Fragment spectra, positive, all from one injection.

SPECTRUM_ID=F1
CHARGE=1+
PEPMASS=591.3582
87.046,0.20 "C4H7O2+" | 89.058,1.00 "C4H9O2+" | 133.080,0.38 | 133.132,0.29 | 177.108,0.12 |
402.044,0.06
$$$$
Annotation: [M+H]+ of C26H54O14; a weak lead is HO-PEG13-OH, OCCOCCOCCOCCOCCOCCOCCOCCOCCOCCOCCOCCOCCO or something close to it. Confidence 0.50. RT = 13.1 min.
Structure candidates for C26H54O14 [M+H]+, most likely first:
- 0.49 HO-PEG13-OH, OCCOCCOCCOCCOCCOCCOCCOCCOCCOCCOCCOCCOCCO
- 0.51 something else

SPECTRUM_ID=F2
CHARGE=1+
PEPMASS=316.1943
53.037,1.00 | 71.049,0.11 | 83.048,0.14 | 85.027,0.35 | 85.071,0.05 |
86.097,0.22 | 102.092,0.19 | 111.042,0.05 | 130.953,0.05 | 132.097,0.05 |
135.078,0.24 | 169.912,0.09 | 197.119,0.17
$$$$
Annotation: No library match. Formula candidates: C16H30NO3S+ (77% of fragment height); C19H26NO3+ (72% of fragment height). Top candidate: [M+H]+ of C16H29NO3S. If C16H30NO3S+: main product ions: 197.119 C11H17O3+, 111.042 C6H7O2+, 102.092 C5H12NO+, 86.097 C5H12N+, 85.027 C4H5O2+, 83.048 C5H7O+, 71.049 C4H7O+, 53.037 C4H5+. RT = 13.3 min

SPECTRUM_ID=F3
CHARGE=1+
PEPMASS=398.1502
182.047,1.00 | 248.093,0.07 | 266.108,0.65 "C11H16N5OS+" | 380.238,0.17
$$$$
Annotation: C16H24N5O5S+; most likely C16H23N5O5S as [M+H]+. No structure assigned. Confidence 0.82. RT = 13.5 min.
Structure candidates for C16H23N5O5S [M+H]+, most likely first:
- 0.44 2-Methylthioribosyl-trans-zeatin, CSc1nc(NCC=C(C)CO)c2ncn(C3OC(CO)C(O)C3O)c2n1
- 0.04 CSc1nc(NC(O)C=C(C)C)c2ncn(C3OC(CO)C(O)C3O)c2n1
- 0.03 C=C(C)CC(O)Nc1nc(SC)nc2c1ncn2C1OC(CO)C(O)C1O
- 0.03 CSc1nc(NCC=C(C)CO)c2c(ncn2C2OC(CO)C(O)C2O)n1 (in silico)
- 0.46 something else

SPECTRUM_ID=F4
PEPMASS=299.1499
55.019,0.08 "C3H3O+" | 61.028,0.15 "C2H5O2+" | 69.032,0.31 "C4H5O+" | 73.033,0.11 | 83.049,0.97 "C5H7O+" |
85.027,0.81 "C4H5O2+" | 87.046,0.27 | 97.062,0.39 | 107.079,0.09 | 135.080,1.00 "C9H11O+" |
147.068,0.25 | 184.087,0.18 | 185.097,0.14 "C13H13O+" | 257.273,0.18
$$$$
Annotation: Best ion formula, uncertain: C15H23O6+. A better scan would help confirm this. Confidence 0.74. RT = 13.6 min

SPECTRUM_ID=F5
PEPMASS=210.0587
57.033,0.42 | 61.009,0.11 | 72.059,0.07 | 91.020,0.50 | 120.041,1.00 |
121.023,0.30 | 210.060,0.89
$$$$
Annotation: Ion formula C10H12NO2S+; adduct and structure open. RT = 13.7 min

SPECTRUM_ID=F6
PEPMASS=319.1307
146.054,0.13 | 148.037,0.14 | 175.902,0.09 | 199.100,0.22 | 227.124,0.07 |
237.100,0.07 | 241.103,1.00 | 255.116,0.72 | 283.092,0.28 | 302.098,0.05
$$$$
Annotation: Best ion formula, uncertain: C16H19N2O5+. A better scan would help confirm this. Some main peaks are unassigned, so the spectrum may be mixed. RT = 13.8 min

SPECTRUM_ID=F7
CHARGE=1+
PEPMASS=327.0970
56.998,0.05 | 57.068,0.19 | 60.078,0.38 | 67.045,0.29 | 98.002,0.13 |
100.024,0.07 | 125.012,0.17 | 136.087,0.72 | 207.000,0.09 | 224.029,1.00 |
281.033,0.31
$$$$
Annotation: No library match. Formula: undetermined. Small ions: 57.068 C4H9+, 56.998 C2HO2+. RT = 14.1 min

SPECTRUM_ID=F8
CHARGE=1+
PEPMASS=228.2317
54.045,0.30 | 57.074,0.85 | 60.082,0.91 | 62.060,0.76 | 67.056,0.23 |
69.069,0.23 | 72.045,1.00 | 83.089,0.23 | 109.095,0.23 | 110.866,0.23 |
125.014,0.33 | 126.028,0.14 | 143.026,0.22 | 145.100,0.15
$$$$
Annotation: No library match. Formula: undetermined. Small ions: 72.045 C3H6NO+, 69.069 C5H9+, 62.060 C2H8NO+, 60.082 C3H10N+. RT = 14.1 min

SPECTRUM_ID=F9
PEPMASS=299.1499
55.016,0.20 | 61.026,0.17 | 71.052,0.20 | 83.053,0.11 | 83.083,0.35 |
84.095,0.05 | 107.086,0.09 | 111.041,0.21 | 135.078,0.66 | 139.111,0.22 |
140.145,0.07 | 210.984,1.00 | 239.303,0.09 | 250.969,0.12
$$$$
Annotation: Best ion formula, uncertain: C15H23O6+. A better scan would help confirm this. Some main peaks are unassigned, so the spectrum may be mixed. RT = 14.3 min

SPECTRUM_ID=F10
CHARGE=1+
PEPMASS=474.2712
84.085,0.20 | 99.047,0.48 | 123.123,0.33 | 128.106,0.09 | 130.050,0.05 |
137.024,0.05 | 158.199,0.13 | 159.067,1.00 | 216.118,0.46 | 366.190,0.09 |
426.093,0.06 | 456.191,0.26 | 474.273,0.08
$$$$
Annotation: Best ion formula, uncertain: C24H36N5O5+. A better scan would help confirm this. Some main peaks are unassigned, so the spectrum may be mixed. RT = 14.5 min

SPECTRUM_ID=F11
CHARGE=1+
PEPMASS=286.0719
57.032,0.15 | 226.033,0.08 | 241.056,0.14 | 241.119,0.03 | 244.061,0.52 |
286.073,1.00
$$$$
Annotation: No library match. Formula: undetermined. Mass differences fit C2H2O to 244.061. Small ions: 57.032 C3H5O+. RT = 14.8 min

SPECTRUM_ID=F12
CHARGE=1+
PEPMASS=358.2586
57.070,0.22 "C4H9+" | 73.028,0.13 "C3H5O2+" | 85.064,0.05 "C5H9O+" | 99.039,0.05 | 102.088,0.19 |
120.054,0.15 | 123.116,0.22 "C9H15+" | 125.124,0.18 | 145.042,0.12 | 201.112,0.15 "C10H17O4+" |
218.129,0.10 | 258.167,1.00 "C13H24NO4+" | 340.243,0.15 | 358.261,0.48 "C19H36NO5+ precursor"
$$$$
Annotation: Best ion formula, uncertain: C19H36NO5+. Confidence 0.53. RT = 15.2 min.
Structure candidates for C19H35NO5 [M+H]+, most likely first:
- 0.35 CCC(CC)(C(=O)OC)C(=O)OCCN1C(C)(C)CC(O)CC1(C)C
- 0.65 something else

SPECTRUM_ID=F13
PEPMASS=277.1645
67.057,0.13 | 97.098,0.19 | 125.090,0.18 | 215.125,0.08 | 259.152,1.00 "C13H23O5+ (H2O lost)"
$$$$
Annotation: C13H25O6+; most likely C13H24O6 as [M+H]+. No structure assigned. A better scan would help confirm this. Confidence 0.88. RT = 15.3 min.
Structure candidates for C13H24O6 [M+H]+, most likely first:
- 0.39 bis(2-hydroxyethyl) nonanedioate, O=C(CCCCCCCC(=O)OCCO)OCCO
- 0.08 9-[2-(2-hydroxyethoxy)ethoxy]-9-oxononanoic acid, O=C(O)CCCCCCCC(=O)OCCOCCO
- 0.53 something else

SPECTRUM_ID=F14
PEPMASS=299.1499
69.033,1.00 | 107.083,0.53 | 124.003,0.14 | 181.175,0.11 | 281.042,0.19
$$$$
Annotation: C13H24NaO6+; most likely C13H24O6 as [M+Na]+. No structure assigned. Another ion of the same compound would help confirm this. Confidence 0.84. RT = 15.4 min

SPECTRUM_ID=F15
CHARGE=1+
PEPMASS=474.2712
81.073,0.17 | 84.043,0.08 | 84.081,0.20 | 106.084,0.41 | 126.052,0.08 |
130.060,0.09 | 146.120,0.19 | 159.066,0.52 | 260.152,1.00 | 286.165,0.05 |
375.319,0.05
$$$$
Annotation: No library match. Formula: undetermined. Small ions: 106.084 C4H12NO2+, 84.081 C5H10N+. Often a marker: 84.081 (lysine or pipecolate immonium); isomers are possible. RT = 15.4 min

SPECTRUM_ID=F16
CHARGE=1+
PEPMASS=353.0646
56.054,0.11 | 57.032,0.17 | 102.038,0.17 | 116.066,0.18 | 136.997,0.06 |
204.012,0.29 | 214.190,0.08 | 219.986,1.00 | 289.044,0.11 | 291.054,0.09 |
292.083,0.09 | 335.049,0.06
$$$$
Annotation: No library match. Formula candidates: C11H17N2O9S+ (72% of fragment height). Small ions: 57.032 C3H5O+. RT = 15.5 min

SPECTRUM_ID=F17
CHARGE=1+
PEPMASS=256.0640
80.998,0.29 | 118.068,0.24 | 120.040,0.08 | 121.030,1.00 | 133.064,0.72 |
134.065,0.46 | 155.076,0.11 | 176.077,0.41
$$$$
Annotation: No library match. Formula candidates: C11H14NO4S+ (87% of fragment height). Top candidate: [M+H]+ of C11H13NO4S. If C11H14NO4S+: assigned ions: 133.064 C9H9O+, 80.998 C4HO2+. RT = 15.7 min

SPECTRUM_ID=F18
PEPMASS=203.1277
55.055,1.00 "C4H7+" | 69.070,0.53 "C5H9+" | 71.085,0.35 "C5H11+" | 81.070,0.78 "C6H9+" | 97.065,0.57 "C6H9O+" |
105.064,0.20 | 107.083,0.05 | 111.107,0.23 | 119.085,0.09 "C9H11+ (CH8O4 lost)" | 121.097,0.28 |
139.108,0.33 | 161.097,0.29 | 176.010,0.20
$$$$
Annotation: C10H19O4+; most likely C10H18O4 as [M+H]+. No structure assigned. Confidence 0.87. RT = 16.0 min.
Structure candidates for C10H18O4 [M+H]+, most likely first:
- 0.16 Sebacic acid, O=C(O)CCCCCCCCC(=O)O
- 0.84 something else

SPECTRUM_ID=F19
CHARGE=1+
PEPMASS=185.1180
55.054,1.00 "C4H7+" | 55.084,0.14 | 84.958,0.28 | 93.073,0.10 | 95.087,0.73 "C7H11+ (C3H6O3 lost)" |
97.061,0.32 | 97.136,0.08 | 101.058,0.66
$$$$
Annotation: Best ion formula, uncertain: C10H17O3+. Confidence 0.73. RT = 16.1 min

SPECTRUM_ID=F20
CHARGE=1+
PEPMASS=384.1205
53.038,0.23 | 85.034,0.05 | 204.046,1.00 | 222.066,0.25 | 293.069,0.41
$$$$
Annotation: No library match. Formula candidates: C19H18N3O6+ (92% of fragment height). Mass differences fit C6H10O5 to 222.066. RT = 16.1 min

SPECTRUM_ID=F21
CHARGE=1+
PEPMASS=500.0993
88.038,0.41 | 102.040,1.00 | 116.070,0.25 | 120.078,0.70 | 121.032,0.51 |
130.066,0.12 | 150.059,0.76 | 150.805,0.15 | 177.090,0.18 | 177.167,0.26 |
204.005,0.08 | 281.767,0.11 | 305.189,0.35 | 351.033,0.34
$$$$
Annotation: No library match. Formula: undetermined. Small ions: 116.070 C5H10NO2+, 88.038 C3H6NO2+. RT = 16.1 min

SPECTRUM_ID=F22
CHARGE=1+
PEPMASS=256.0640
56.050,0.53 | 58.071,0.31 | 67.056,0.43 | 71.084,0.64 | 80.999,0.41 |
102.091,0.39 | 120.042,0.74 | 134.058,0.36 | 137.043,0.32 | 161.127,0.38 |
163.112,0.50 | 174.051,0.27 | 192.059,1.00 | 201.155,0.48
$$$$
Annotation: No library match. Formula candidates: C11H14NO4S+ (60% of fragment height). Small ions: 71.084 C5H11+, 56.050 C3H6N+. RT = 16.2 min

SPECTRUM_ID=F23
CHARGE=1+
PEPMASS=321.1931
55.055,0.60 "C4H7+" | 79.055,0.47 "C6H7+" | 86.059,0.33 | 99.050,0.09 | 127.114,0.49 |
163.033,0.20 | 199.150,0.05 | 215.126,1.00 "C11H19O4+" | 258.166,0.23 | 303.172,0.20
$$$$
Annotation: Best ion formula, uncertain: C15H29O7+. A better scan would help confirm this. Confidence 0.59. RT = 16.2 min.
Structure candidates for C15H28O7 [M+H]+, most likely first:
- 0.07 O=C(O)CCCCCCCC(=O)OCCOCCOCCO (in silico)
- 0.04 O=C(CCCCCCCC(=O)OCCOCCO)OCCO (in silico)
- 0.89 something else

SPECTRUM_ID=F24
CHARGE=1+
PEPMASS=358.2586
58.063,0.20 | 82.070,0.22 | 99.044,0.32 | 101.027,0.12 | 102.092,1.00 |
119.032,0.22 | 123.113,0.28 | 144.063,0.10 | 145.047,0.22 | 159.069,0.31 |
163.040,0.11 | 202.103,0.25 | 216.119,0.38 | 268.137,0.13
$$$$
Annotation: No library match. Formula: undetermined. Small ions: 58.063 C3H8N+. RT = 16.6 min

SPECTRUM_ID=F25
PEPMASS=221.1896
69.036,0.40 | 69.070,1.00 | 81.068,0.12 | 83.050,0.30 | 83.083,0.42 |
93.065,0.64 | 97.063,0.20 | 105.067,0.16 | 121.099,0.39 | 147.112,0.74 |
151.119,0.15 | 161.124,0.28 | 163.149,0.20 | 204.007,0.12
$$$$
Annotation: Best ion formula, uncertain: C15H25O+. Some main peaks are unassigned, so the spectrum may be mixed. RT = 16.7 min

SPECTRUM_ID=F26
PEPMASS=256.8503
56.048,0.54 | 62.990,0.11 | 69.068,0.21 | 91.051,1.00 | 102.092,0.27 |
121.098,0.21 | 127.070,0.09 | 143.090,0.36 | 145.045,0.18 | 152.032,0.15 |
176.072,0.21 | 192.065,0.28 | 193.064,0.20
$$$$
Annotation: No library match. Formula: undetermined. Small ions: 56.048 C3H6N+. RT = 16.8 min

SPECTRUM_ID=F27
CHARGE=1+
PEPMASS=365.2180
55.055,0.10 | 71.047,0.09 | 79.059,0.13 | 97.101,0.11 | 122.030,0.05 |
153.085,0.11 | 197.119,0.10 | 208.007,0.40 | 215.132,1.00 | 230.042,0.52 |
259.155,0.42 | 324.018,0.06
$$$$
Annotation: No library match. Formula: undetermined. Small ions: 97.101 C7H13+, 55.055 C4H7+. RT = 16.9 min

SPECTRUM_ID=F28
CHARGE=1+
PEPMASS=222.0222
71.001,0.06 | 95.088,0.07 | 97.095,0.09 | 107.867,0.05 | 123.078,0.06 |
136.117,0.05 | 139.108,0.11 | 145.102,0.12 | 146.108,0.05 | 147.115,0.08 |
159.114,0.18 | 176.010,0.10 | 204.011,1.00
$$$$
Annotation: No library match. Formula candidates: C10H8NO3S+ (28% of fragment height). Mass differences fit H2O to 204.011. RT = 16.9 min

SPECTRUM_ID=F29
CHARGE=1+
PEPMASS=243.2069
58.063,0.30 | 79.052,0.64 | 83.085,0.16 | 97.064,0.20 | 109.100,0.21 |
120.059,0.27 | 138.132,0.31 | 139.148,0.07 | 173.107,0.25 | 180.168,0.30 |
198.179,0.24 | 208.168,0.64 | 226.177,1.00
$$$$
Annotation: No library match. Formula: undetermined. Mass differences fit H2O + NH3 to 208.168. Small ions: 139.148 C10H19+, 83.085 C6H11+. RT = 16.9 min

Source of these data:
Source: Streptomyces sp.
Instrument: 6530A Q-TOF LC/MS
Preparation in this study: Bacterial extracts at 300 ng/uL, 2 uL injection, reverse phase C18 LC, positive electrospray ionization on an Agilent 6530A Q-TOF.
Sample metadata: latitude and longitude as deposited: 18.06 N, 89.48 W
Dataset: Mexican Actinobacterial Isolates
Keywords: Streptomyces, Nocardia, Natural products
